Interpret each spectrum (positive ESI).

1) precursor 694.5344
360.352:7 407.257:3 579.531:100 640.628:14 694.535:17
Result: Ion formula probably C37H77NO8P+. Another ion of the same compound would help confirm this. tR 9.3 min.

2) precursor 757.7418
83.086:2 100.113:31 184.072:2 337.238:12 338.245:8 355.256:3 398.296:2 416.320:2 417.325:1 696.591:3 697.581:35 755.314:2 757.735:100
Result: By mass alone: 100.113 C6H14N+, 83.086 C6H11+. tR 9.3 min.

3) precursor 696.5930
161.131:1 293.213:2[C18H29O3+] 311.221:4[C18H31O4+] 337.243:2 339.289:6[C21H39O3+] 369.351:33[C27H45+] 397.369:8[C25H49O3+] 581.540:8 661.612:18 694.362:1 696.592:100[C45H78NO4+ (precursor)]
Result: Ion formula probably C45H78NO4+. tR 9.3 min.

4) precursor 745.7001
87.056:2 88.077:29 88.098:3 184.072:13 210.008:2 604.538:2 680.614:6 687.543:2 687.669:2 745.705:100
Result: By mass alone: 88.077 C4H10NO+, 87.056 C3H7N2O+. tR 9.3 min.

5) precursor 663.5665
161.133:4 277.215:13[C18H29O2+] 295.227:26[C18H31O3+] 369.351:100[C27H45+] 663.566:38[C45H75O3+ (precursor)]
Result: Likely formula C45H74O3 ([M+H]+, ion C45H75O3+). tR 9.5 min.
Candidates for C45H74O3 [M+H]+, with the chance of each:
- CCCCCc1oc(CCCCCCC(=O)OC2CCC3(C)C(=CCC4C3CCC3(C)C(C(C)CCCC(C)C)CCC43)C2)c(C)c1C: 0.14
- none of these: 0.86

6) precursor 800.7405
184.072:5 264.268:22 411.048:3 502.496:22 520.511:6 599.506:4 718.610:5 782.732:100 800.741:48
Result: Ion formula probably C52H98NO4+. A better scan would help confirm this. tR 9.5 min.

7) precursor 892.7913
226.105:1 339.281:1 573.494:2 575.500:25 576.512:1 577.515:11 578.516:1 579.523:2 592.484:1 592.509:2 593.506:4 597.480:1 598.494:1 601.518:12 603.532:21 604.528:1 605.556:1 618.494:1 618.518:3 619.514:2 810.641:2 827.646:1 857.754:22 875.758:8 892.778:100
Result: The ion is C55H106NO7+. tR 9.5 min.

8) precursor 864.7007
519.437:16 543.440:14[C35H59O4+] 545.452:7 549.481:4 551.500:28[C35H67O4+] 565.481:57[C35H65O5+] 567.437:8 577.516:41[C37H69O4+] 591.493:100 597.485:8[C39H65O4+] 599.501:3 601.520:3 619.528:4[C39H71O5+] 621.487:3 623.505:9[C41H67O4+] 647.499:7 829.709:4 847.685:13[C55H91O6+ (NH3 lost)] 847.737:19
Result: The ion is C55H94NO6+. A better scan would help confirm this. tR 9.6 min.

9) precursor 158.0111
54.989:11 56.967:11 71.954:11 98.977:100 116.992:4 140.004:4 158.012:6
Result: Reads as inorganic or metal-containing ion. tR 9.6 min.

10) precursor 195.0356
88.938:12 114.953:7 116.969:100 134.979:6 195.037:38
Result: Reads as inorganic or metal-containing ion. tR 9.6 min.

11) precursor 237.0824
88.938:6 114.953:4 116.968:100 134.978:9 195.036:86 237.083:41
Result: Likely calcium adduct ion: CaC8H21O3S+. tR 9.6 min.

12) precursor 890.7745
279.229:1 337.274:1 444.377:2 545.451:4 569.453:3 571.469:3 575.501:7[C37H67O4+] 577.518:18[C37H69O4+] 589.483:1[C37H65O5+] 591.495:29[C37H67O5+] 593.455:1 593.518:4[C37H69O5+] 595.469:2 603.533:8[C39H71O4+] 605.542:1 617.510:28 623.492:2[C37H67O7+] 855.739:1[C55H99O6+ (H2O + NH3 lost)] 873.748:17 890.764:100
Result: Ion formula probably C55H104NO7+. tR 9.6 min.

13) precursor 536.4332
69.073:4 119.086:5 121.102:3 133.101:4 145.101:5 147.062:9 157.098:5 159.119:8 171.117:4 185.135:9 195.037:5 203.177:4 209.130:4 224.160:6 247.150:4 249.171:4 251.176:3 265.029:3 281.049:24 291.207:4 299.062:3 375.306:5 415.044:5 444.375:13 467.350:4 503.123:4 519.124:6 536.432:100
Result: By mass alone: 171.117 C13H15+, 145.101 C11H13+, 121.102 C9H13+, 119.086 C9H11+. tR 9.7 min.

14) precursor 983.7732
59.063:5 325.208:1 429.367:7 429.393:4[C26H53O4+] 430.386:2 445.371:9 446.374:2 446.384:1[C25H52NO5+] 447.372:4 503.411:2 637.482:5 637.508:2 639.475:4 789.594:1 789.612:2[C43H86N2O8P+] 789.664:4 797.649:4 873.680:1[C53H94O7P+] 898.694:5[C51H97NO9P+ (C5H11N lost)] 898.720:1 901.713:17 901.768:5 923.664:3 923.705:6[C53H98NO9P+•] 925.676:3 939.687:3 939.703:6 983.778:100[C56H108N2O9P+ (precursor)]
Result: Tentatively the lipid PS O-50:4 (C56H104NO9P, [M+NH4]+). tR 9.9 min.

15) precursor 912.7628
575.501:2 577.517:6[C37H69O4+] 599.495:4 601.516:69[C39H69O4+] 603.529:32 613.480:5[C39H65O5+] 615.494:3 625.516:4[C41H69O4+] 895.729:23 899.704:4 912.764:100[C57H102NO7+ (precursor)]
Result: Ion formula probably C57H102NO7+. tR 9.9 min.

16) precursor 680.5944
295.226:6[C18H31O3+] 369.352:100[C27H45+] 551.329:3 607.391:5 663.453:15 663.568:19[C45H75O3+ (NH3 lost)]
Result: [M+NH4]+ of C45H74O3; a weak lead is CCCc1oc(CCCCCCCCC(=O)OC2CCC3(C)C(=CCC4C3CCC3(C)C(C(C)CCCC(C)C)CCC43)C2)c(C)c1C or something close to it. Class: Steroids and steroid derivatives. tR 10.0 min.

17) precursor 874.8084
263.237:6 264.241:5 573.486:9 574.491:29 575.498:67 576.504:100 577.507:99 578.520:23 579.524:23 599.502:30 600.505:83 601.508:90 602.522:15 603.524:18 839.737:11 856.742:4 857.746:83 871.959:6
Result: Ion formula probably C56H108NO5+. tR 10.3 min.

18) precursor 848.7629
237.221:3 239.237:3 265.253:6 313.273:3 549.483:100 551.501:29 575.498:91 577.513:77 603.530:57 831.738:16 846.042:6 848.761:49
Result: Ion formula probably C53H100NO6+. What was isolated is the M+2 isotope of that ion. tR 10.4 min.

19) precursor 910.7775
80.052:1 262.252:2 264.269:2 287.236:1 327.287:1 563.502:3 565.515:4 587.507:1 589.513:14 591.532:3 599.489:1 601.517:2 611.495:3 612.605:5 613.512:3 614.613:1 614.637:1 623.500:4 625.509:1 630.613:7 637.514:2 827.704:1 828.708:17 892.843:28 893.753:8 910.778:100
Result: Neutral losses: NH3 to 893.753. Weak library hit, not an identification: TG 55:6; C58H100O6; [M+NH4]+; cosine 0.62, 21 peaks. tR 10.4 min.

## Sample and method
Sample origin: Homo sapiens
Material: fasted plasma
Method: positive mode QTOF
Clinical group: bipolar disorder (type I)
Study: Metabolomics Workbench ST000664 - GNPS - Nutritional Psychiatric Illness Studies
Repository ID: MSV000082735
